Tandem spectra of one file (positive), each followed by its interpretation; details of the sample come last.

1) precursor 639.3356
89.0600,56 <C4H9O2+> / 107.0833,26 / 119.0840,32 / 131.0835,32 / 133.0985,30 / 146.1081,28 <C11H14+•> / 147.1150,38 / 159.1198,26 / 173.1332,29 <C13H17+> / 201.1721,36 / 227.1976,47 / 228.2057,24 / 257.2281,50 / 323.2645,21 / 333.2187,28 / 359.7742,21 / 399.2545,70 / 457.2894,21 <C26H42NaO5+> / 459.2727,98 <C25H40NaO6+> / 461.3146,27 / 517.3104,48 <C28H46NaO7+> / 519.2933,138 / 520.2903,42 / 577.3304,100 <C30H50NaO9+> / 579.3148,276 / 580.3203,98 / 637.3542,166 / 639.3367,999 <precursor>
Call: Tentative composition C31H52NaO12+. (p = 0.58). Retention 6.5 min.

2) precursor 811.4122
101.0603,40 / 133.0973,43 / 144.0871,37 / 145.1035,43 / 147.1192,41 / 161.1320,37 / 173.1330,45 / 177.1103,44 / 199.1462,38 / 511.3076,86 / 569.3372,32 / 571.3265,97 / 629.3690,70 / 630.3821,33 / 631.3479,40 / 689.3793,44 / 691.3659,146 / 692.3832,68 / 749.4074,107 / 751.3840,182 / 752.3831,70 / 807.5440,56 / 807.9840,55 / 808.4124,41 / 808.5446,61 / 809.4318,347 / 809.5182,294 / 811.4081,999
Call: Tentative composition C39H64NaO16+. This scan alone may not settle the call. Retention 6.5 min.

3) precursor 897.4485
119.0860,32 <C9H11+> / 157.1002,35 <C12H13+> / 185.1317,28 <C14H17+> / 195.1169,36 <C15H15+> / 199.1414,28 / 395.2802,32 <C23H39O5+> / 474.3166,29 / 477.2986,62 / 537.3246,61 / 538.3276,31 / 597.3403,102 <C33H50NaO8+> / 598.3314,33 / 655.4073,28 <C35H59O11+> / 657.3604,106 <C35H54NaO10+> / 658.3680,62 <C35H55NaO10+•> / 717.3907,85 / 775.4213,43 / 777.4033,73 / 835.4388,49 <C42H68NaO15+> / 837.4346,146 / 838.4267,133 <C41H67NaO16+•> / 839.4485,30 / 893.5817,87 / 894.4830,29 / 894.5820,59 / 895.4655,347 / 895.5919,68 / 897.4490,999 <precursor>
Call: Tentative composition C43H70NaO18+. This scan alone may not settle the call. (p = 0.79). Retention 6.5 min.

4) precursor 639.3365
117.0706,43 <C9H9+> / 121.1014,38 <C9H13+> / 127.1493,24 / 143.0693,26 <C7H11O3+> / 143.1040,27 / 147.1191,24 / 171.1357,19 / 173.1327,20 <C13H17+> / 175.1483,38 <C13H19+> / 187.1470,29 <C14H19+> / 221.1432,20 / 247.2051,23 <C17H27O+> / 257.2299,94 / 317.2500,55 / 339.2258,43 / 399.2498,75 <C23H36NaO4+> / 459.2776,87 <C20H43O11+> / 461.2779,21 / 518.3182,26 / 519.2924,193 / 520.2899,26 / 577.3307,20 <C30H50NaO9+> / 578.3419,26 / 579.3158,294 / 580.3165,135 / 636.8861,25 / 637.3624,223 / 639.3383,999 <precursor>
Call: Tentative composition C31H52NaO12+. This scan alone may not settle the call. (p = 0.79). Retention 6.5 min.

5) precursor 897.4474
466.3194,35 / 477.2966,75 / 478.3018,43 <C29H43NaO4+•> / 537.3167,89 <C31H46NaO6+> / 538.3265,54 <C31H47NaO6+•> / 595.3555,81 / 597.3410,107 / 598.3430,34 / 657.3596,98 <C35H54NaO10+> / 658.3624,61 / 715.4009,72 / 718.3987,61 / 775.4318,62 / 776.4115,37 / 777.4022,186 / 778.3932,57 / 835.4409,63 <C42H68NaO15+> / 836.4438,35 / 837.4233,175 <C41H66NaO16+> / 838.4185,81 / 839.4191,38 / 893.4548,31 / 893.5782,100 / 894.5874,71 / 895.4639,387 / 895.5416,54 / 895.5847,74 / 897.4479,999 <precursor>
Call: Tentative composition C43H70NaO18+. This scan alone may not settle the call. (p = 0.78). Retention 6.5 min.

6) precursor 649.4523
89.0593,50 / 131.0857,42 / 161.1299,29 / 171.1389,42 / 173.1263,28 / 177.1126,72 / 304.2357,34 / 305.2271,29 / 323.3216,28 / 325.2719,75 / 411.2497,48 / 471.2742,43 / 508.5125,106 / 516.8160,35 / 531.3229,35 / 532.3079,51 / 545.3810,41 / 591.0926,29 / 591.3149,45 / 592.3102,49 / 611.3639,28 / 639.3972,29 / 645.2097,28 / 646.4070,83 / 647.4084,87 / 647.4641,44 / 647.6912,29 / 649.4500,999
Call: Tentative composition C32H66NaO11+. This scan alone may not settle the call. Retention 6.6 min.

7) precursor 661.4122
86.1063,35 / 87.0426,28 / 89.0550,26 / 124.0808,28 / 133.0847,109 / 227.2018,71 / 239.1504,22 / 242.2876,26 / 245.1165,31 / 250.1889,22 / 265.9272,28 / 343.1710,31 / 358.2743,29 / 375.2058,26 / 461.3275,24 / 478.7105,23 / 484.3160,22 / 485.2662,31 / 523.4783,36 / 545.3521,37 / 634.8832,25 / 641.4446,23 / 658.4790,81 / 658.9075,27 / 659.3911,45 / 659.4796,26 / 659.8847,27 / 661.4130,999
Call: Tentative composition C34H61O12+. This scan alone may not settle the call. Retention 6.6 min.

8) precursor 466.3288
89.0584,51 / 107.0838,26 / 133.0881,36 / 142.0264,50 <C2H9NO4P+> / 149.1358,30 / 155.0096,78 <C3H8O5P+> / 164.9324,30 / 205.1918,67 / 206.1986,39 / 242.2852,29 <C16H36N+> / 294.3157,533 <C20H40N+> / 295.3199,81 / 301.2708,34 / 312.3253,159 <C20H42NO+> / 313.3289,86 / 345.2414,33 / 347.2145,62 / 392.2899,74 <C20H43NO4P+> / 405.2547,29 / 405.9744,26 / 407.2393,161 / 408.2487,28 <C19H39NO6P+> / 448.3231,72 / 449.3142,37 / 451.3525,41 / 463.2991,37 / 464.4269,29 / 466.3294,999 <precursor>
Call: Probably LPE O-18:1, C23H48NO6P, as [M+H]+. (p = 0.75). Retention 6.6 min.

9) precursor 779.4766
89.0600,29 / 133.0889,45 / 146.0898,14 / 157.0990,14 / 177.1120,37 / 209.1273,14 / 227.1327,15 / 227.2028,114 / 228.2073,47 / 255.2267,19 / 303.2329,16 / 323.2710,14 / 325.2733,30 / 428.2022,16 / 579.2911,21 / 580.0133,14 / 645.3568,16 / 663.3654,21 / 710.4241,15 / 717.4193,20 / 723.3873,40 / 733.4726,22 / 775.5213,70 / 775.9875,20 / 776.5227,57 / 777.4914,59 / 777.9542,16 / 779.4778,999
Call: Neutral losses: CH2O2 to 733.4726. Small ions: 89.0600 C4H9O2+. Commonly read as 89.0600 (polyethylene glycol unit), though other structures fit. Retention 6.6 min.

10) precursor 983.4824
119.0878,30 / 121.1001,35 <C9H13+> / 183.1136,30 / 242.2865,45 / 299.1987,30 / 419.2283,35 <C20H35O9+> / 503.3212,64 / 504.3228,50 / 563.3374,35 <C26H52NaO11+> / 623.3694,61 / 624.3514,35 <C33H52O11+•> / 681.4006,32 / 683.3806,130 / 684.3793,47 <C37H57NaO10+•> / 741.4178,64 <C40H62NaO11+> / 743.3987,105 / 803.4225,77 / 804.4252,53 <C41H65NaO14+•> / 861.4506,50 <C42H69O18+> / 863.4425,86 / 864.4525,42 <C45H68O16+•> / 921.4851,86 <C46H74NaO17+> / 922.4279,34 / 923.4715,168 / 924.4672,162 / 981.5021,303 / 981.6332,139 / 983.4843,999 <precursor>
Call: Tentative composition C47H76NaO20+. This scan alone may not settle the call. (p = 0.86). Retention 6.6 min.

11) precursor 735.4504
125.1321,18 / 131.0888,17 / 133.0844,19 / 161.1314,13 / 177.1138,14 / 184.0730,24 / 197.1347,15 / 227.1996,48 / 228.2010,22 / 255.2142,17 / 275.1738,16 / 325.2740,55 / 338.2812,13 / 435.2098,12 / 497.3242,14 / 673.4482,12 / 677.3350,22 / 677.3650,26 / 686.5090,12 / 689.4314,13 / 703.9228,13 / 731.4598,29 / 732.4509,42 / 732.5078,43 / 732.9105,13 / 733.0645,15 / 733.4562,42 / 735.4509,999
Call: Small ions: 161.1314 C12H17+, 125.1321 C9H17+. Retention 6.6 min.

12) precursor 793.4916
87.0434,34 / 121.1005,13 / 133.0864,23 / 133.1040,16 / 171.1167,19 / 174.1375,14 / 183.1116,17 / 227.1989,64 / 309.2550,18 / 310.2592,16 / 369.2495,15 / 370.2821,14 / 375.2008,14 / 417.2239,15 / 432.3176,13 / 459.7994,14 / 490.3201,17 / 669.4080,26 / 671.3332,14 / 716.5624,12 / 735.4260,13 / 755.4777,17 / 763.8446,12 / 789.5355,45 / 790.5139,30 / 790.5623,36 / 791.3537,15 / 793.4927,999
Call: Composition C38H74NaO15+; not identified further. This ion alone may not settle the call. Retention 6.7 min.

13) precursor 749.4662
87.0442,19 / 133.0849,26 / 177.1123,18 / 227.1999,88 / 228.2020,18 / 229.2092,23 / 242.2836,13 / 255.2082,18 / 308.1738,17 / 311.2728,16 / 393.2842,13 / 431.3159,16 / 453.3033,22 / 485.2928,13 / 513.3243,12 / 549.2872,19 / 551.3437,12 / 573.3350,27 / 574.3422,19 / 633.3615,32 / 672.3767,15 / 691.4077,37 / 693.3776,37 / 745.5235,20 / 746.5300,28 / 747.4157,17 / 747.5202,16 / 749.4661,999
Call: Composition C36H70NaO14+; not identified further. This ion alone may not settle the call. Retention 6.7 min.

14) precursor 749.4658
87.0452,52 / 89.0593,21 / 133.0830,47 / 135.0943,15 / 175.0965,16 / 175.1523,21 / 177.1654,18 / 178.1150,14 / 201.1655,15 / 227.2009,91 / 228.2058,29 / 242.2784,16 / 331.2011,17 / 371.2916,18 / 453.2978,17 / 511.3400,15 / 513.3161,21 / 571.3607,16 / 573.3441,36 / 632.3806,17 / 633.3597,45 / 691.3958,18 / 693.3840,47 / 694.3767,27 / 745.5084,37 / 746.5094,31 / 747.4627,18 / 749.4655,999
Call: Composition C36H70NaO14+; not identified further. This ion alone may not settle the call. Retention 6.7 min.

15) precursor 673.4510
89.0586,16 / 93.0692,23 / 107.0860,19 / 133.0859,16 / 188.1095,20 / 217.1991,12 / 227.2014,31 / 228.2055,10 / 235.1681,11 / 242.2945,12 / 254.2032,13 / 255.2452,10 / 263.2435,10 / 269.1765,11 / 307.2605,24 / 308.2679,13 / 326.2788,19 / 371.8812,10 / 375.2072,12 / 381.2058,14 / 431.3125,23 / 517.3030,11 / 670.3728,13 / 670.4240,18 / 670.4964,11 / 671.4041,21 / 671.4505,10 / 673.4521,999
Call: Tentative composition C36H65O11+. This scan alone may not settle the call. Retention 6.7 min.

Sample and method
Sample origin: Homo sapiens
MS platform: maXis impact HD
Preparation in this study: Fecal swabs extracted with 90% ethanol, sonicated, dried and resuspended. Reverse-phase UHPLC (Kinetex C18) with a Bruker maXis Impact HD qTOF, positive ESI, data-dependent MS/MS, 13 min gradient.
Extract: 90% ethanol-water
Method: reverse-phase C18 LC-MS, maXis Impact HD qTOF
Material: stool (fecal swab)
Project: American Gut Phase 1 - Metabolomics
